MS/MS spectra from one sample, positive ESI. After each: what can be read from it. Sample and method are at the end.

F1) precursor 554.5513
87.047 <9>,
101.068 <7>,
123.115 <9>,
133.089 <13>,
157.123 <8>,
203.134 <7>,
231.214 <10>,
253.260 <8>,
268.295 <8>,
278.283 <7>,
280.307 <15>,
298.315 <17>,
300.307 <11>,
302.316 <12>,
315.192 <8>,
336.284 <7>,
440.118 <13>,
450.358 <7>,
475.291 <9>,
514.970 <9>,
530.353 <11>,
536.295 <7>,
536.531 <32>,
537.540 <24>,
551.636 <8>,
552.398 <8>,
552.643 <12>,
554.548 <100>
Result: Ion formula probably C35H72NO3+. This scan alone may not settle the call. Eluted at 625 s.

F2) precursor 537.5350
174.965 <2>,
271.279 <2>,
281.296 <10> C18H37N2+,
282.279 <100> C18H36NO+,
283.280 <27>,
284.291 <4>,
299.302 <14>,
300.308 <5>,
479.329 <3>,
535.360 <3>,
537.537 <39> precursor
Result: Tentatively N-[2-(hexadecanoylamino)ethyl]hexadecanamide, CCCCCCCCCCCCCCCC(=O)NCCNC(=O)CCCCCCCCCCCCCCC or a related isomer (C34H68N2O2, [M+H]+). Class: Fatty Acyls. This scan alone may not settle the call. (p = 0.63). Eluted at 626 s.
Chance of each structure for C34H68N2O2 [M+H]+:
- 63% N-[2-(hexadecanoylamino)ethyl]hexadecanamide, CCCCCCCCCCCCCCCC(=O)NCCNC(=O)CCCCCCCCCCCCCCC
- 37% something else

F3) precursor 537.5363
281.296 <15> C18H37N2+,
282.279 <100> C18H36NO+,
283.284 <17>,
284.288 <3>,
299.305 <23> C18H39N2O+,
300.307 <3>,
537.538 <49> precursor
Result: Tentatively N-[2-(hexadecanoylamino)ethyl]hexadecanamide, CCCCCCCCCCCCCCCC(=O)NCCNC(=O)CCCCCCCCCCCCCCC or a related isomer (C34H68N2O2, [M+H]+). Class: Fatty Acyls. (p = 0.68). Eluted at 627 s.
Chance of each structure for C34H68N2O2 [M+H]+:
- 68% N-[2-(hexadecanoylamino)ethyl]hexadecanamide, CCCCCCCCCCCCCCCC(=O)NCCNC(=O)CCCCCCCCCCCCCCC
- 32% something else

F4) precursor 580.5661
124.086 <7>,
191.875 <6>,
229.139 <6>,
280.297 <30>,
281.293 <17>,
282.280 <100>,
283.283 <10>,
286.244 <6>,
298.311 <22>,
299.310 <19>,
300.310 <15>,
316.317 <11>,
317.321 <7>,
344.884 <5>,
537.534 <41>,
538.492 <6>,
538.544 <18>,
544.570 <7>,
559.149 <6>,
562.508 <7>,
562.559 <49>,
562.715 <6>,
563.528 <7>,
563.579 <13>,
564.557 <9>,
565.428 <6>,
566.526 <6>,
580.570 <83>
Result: Likely the lipid Cer 37:1;O2 (C37H73NO3, [M+H]+). Eluted at 630 s.

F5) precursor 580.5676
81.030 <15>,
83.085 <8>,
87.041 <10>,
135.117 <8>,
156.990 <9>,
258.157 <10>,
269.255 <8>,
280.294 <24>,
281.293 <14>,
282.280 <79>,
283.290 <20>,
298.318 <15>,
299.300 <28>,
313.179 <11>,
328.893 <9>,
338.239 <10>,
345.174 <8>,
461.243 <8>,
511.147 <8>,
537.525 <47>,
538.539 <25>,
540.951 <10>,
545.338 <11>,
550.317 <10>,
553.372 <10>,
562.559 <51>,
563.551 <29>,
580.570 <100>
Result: Ion formula probably C37H74NO3+. Eluted at 630 s.

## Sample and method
Species: Homo sapiens
Acquired on: maXis impact HD
This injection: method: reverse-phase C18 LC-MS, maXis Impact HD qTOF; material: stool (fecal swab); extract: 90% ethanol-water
Dataset: American Gut Phase 1 - Metabolomics
